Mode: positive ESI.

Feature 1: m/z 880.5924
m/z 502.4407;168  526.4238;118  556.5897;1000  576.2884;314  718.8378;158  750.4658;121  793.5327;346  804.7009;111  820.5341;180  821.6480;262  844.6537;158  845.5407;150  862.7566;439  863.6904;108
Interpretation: Ion formula probably C45H87NO13P+. This scan alone may not settle the call. RT 17.2 min.

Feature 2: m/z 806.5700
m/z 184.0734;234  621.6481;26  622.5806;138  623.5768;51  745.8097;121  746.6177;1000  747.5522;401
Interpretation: Ion formula C46H81NO8P+; adduct and structure open. Much of the strong signal is not assigned to this ion. RT 17.8 min.

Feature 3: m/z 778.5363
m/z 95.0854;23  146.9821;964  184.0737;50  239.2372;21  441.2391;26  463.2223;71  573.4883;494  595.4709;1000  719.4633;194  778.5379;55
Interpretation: Mass differences fit C3H9N to 719.4633. Ion formula probably C42H78NNaO8P+. Likely class: Glycerophospholipids. RT 17.7 min.

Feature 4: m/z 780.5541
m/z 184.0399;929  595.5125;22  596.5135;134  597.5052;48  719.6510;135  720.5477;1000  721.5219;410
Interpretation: Likely the lipid PC 36:5 (C44H78NO8P, [M+H]+). RT 17.1 min.

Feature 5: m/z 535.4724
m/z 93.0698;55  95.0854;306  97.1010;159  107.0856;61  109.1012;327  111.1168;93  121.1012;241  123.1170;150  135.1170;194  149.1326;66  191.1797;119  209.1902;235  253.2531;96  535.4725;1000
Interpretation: Ion formula probably C34H63O4+. RT 18.0 min.

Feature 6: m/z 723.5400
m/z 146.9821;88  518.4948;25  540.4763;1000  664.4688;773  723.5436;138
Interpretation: Mass differences fit C3H9N to 664.4688. A weak lead: SM 34:2;O2, C39H77N2O6P, [M+Na]+. RT 16.4 min.

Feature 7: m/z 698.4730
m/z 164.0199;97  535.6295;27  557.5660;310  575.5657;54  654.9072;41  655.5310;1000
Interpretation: Ion formula C36H70NNaO8P+; adduct and structure open. This scan alone may not settle the call. Much of the strong signal is not assigned to this ion. RT 18.0 min.

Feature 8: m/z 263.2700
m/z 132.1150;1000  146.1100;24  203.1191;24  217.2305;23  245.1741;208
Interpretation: Ion formula probably C14H35N2O2+. This scan alone may not settle the call. RT 17.6 min.

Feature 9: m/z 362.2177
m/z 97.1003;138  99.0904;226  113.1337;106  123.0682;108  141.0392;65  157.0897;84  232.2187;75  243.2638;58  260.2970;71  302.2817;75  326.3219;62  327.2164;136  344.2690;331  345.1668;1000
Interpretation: Ion formula C17H32NO7+; adduct and structure open. This scan alone may not settle the call. RT 17.5 min.

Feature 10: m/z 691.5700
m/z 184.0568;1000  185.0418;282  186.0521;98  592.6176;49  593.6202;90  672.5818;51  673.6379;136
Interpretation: Ion formula probably C38H80N2O6P+. This scan alone may not settle the call. Much of the strong signal is not assigned to this ion. RT 17.2 min.

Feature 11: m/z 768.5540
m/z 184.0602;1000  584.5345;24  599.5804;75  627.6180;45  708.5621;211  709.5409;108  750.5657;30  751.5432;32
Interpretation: Ion formula probably C43H79NO8P+. RT 17.8 min.

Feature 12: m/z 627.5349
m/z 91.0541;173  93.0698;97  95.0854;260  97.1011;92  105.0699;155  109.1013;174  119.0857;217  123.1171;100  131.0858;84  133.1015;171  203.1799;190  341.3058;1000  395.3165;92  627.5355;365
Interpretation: Ion formula probably C41H71O4+. RT 16.8 min.

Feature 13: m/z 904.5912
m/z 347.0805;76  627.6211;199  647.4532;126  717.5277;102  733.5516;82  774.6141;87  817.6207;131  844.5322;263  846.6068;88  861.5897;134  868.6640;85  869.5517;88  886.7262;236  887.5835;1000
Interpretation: Mass differences fit HNCO to 861.5897. Ion formula probably C47H87NO13P+. This scan alone may not settle the call. RT 17.1 min.

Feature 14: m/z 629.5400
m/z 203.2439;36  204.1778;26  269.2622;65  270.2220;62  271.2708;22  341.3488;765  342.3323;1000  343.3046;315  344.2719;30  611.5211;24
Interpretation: Ion formula probably C41H71O4+. What was isolated is the M+2 isotope of that ion. RT 17.1 min.

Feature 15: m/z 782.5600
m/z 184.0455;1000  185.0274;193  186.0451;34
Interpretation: Ion formula probably C44H79NO8P+. What was isolated is the M+2 isotope of that ion. RT 17.4 min.

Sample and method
Organism or sample type: Homo sapiens
Mass spectrometer: LTQ Velos ETD
Material: blood plasma
Method: LC-MS/MS lipidomics, positive mode
Data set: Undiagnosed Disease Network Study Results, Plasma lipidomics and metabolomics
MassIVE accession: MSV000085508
